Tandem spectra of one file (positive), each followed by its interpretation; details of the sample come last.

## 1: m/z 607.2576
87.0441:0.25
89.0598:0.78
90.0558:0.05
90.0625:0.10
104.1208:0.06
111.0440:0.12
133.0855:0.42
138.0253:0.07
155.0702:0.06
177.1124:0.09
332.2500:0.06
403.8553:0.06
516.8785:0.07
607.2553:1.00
Tentative formulas, best first: C25H44NaO15+, score 0.81. The first would be C25H44O15 as [M+Na]+. If C25H44NaO15+: peaks explained: 177.1124 C8H17O4+, 155.0702 C8H11O3+, 133.0855 C6H13O3+, 111.0440 C6H7O2+, 89.0598 C4H9O2+, 87.0441 C4H7O2+. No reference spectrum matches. Elutes at 2.3 min.

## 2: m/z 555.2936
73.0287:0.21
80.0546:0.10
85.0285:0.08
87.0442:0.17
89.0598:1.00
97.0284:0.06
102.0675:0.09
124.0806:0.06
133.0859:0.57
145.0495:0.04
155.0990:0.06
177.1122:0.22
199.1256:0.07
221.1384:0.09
Best ion formula, uncertain: C30H44NaO8+. Elutes at 2.7 min.
Assigned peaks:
- 145.0495: C6H9O4+
- 97.0284: C5H5O2+
- 87.0442: C4H7O2+
- 85.0285: C4H5O2+
- 73.0287: C3H5O2+

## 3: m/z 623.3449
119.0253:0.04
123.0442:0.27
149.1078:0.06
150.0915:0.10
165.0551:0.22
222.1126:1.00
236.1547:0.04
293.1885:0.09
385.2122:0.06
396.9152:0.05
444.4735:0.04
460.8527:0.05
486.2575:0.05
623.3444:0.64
Small ions: 150.0915 C9H12NO+, 149.1078 C9H13N2+, 123.0442 C7H7O2+. Formula: undetermined. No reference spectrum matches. Elutes at 2.5 min.

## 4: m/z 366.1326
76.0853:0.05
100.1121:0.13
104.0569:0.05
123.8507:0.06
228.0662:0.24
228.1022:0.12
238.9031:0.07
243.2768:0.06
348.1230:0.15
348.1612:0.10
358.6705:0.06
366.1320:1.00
Best ion formula, uncertain: C19H21NNaO5+. This ion alone may not settle the call. Elutes at 2.6 min.

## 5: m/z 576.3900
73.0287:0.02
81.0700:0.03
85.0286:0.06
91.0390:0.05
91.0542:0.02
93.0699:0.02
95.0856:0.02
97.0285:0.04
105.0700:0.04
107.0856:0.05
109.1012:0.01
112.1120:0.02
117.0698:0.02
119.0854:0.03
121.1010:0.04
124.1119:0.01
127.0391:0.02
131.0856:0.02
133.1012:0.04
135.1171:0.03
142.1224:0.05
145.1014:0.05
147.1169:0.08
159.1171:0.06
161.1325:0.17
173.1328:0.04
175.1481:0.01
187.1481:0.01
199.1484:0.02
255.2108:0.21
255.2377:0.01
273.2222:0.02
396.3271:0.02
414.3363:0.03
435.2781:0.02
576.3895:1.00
Likely formula C33H53NO7 ([M+H]+, ion C33H54NO7+). Likely class: Steroids and steroid derivatives. Elutes at 2.5 min.
Assigned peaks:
- 576.3895: precursor
- 414.3363: C27H44NO2+ loss of C6H10O5
- 396.3271: C27H42NO+ loss of C6H12O6
- 273.2222: C19H29O+
- 255.2108: C19H27+
- 199.1484: C15H19+
- 187.1481: C14H19+
- 175.1481: C13H19+
- 173.1328: C13H17+
- 161.1325: C12H17+
- 159.1171: C12H15+
- 147.1169: C11H15+
- 145.1014: C11H13+
- 142.1224: C8H16NO+
- 133.1012: C10H13+
- 131.0856: C10H11+
- 127.0391: C6H7O3+
- 124.1119: C8H14N+
- 119.0854: C9H11+
- 117.0698: C9H9+
- 112.1120: C7H14N+
- 109.1012: C8H13+
- 107.0856: C8H11+
- 105.0700: C8H9+
- 97.0285: C5H5O2+
- 95.0856: C7H11+
- 93.0699: C7H9+
- 91.0542: C7H7+
- 91.0390: C3H7O3+
- 85.0286: C4H5O2+
- 81.0700: C6H9+
- 73.0287: C3H5O2+

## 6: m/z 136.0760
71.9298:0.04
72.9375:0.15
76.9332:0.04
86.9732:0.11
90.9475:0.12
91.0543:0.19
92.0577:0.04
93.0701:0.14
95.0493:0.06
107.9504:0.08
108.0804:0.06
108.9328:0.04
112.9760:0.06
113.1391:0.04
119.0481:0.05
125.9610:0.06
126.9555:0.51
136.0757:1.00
The ion is C8H10NO+. Possibly formed in the source. Elutes at 2.5 min.

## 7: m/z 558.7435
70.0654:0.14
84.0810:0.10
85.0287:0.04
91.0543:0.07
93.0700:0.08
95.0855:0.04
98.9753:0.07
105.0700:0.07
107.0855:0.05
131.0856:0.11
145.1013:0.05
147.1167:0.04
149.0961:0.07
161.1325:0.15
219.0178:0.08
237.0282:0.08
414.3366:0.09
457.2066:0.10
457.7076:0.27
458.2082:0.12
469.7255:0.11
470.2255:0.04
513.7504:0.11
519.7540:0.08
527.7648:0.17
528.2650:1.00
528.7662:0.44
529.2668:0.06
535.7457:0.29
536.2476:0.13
Small ions: 161.1325 C12H17+, 149.0961 C10H13O+, 131.0856 C10H11+, 107.0855 C8H11+, 105.0700 C8H9+, 93.0700 C7H9+, 91.0543 C7H7+, 84.0810 C5H10N+, 70.0654 C4H8N+. Formula: undetermined. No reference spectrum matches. Elutes at 2.7 min.

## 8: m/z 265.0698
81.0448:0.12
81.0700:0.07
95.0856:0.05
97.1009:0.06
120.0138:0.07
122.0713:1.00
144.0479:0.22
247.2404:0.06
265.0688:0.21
[M+Na]+ of C12H10N4O2, probably lumichrome, Cc1cc2nc3[nH]c(=O)[nH]c(=O)c3nc2cc1C. Likely class: Pteridines and derivatives. This ion alone may not settle the call. Elutes at 2.3 min.
Assigned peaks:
- 265.0688: precursor
- 122.0713: C6H8N3+ loss of C6H2NNaO2
- 81.0448: C4H5N2+ loss of C8H5N2NaO2

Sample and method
Listed for the study as a whole: Homo sapiens, Solanum lycopersicum
Instrument: Q Exactive
Study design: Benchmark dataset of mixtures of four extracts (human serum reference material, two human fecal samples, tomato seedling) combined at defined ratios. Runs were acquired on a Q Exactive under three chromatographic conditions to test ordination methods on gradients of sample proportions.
Method: C18-polar chromatography, positive mode, Q Exactive
Extract: 70/30 methanol/water, SPE
Material: mixture of extracts
Group: mixture percent fecal 1_fecal 2_tomato_serum: 20_20_40_20
Dataset: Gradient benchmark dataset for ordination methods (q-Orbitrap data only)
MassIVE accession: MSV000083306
